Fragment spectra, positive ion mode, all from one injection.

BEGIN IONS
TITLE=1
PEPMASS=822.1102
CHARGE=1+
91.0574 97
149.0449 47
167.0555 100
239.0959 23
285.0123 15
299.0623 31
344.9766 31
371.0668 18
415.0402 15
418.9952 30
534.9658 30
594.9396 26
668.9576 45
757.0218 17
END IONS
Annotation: Small ions: 149.0449 C5H9O5+. No formula scored well. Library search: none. Observed at 12.9 min.

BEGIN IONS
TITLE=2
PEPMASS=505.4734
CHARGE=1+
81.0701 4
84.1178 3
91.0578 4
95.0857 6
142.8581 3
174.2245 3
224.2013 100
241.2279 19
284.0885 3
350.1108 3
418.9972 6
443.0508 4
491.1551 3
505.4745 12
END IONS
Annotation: Tentative formulas, best first: C32H61N2O2+ 0.66. If C32H61N2O2+: peaks explained: 241.2279 C14H29N2O+, 224.2013 C14H26NO+, 95.0857 C7H11+, 81.0701 C6H9+. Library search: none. Observed at 12.3 min.

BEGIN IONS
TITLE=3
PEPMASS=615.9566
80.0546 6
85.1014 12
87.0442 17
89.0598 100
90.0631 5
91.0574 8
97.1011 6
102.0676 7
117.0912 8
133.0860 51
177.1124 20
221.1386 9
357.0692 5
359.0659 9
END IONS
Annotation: Small ions: 133.0860 C6H13O3+, 117.0912 C6H13O2+, 97.1011 C7H13+, 89.0598 C4H9O2+, 87.0442 C4H7O2+, 85.1014 C6H13+. Commonly read as 133.0860 (polyethylene glycol unit), 89.0598 (polyethylene glycol unit), though other structures fit. No formula scored well. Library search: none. Observed at 12.6 min.

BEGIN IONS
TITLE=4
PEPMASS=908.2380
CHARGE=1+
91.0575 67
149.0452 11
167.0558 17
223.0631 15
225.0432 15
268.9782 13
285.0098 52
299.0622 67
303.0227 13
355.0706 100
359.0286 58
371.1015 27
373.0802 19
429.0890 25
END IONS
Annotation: Reads as siloxane background ion. Observed at 12.9 min.

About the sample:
Source given for the study: environmental samples
Acquired on: Q Exactive
Study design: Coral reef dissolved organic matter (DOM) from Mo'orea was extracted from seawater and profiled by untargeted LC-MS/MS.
Material: seawater DOM (PPL extract)
Method: Q Exactive LC-MS/MS, PPL extract
Setting: coral reef, Mo'orea
Study: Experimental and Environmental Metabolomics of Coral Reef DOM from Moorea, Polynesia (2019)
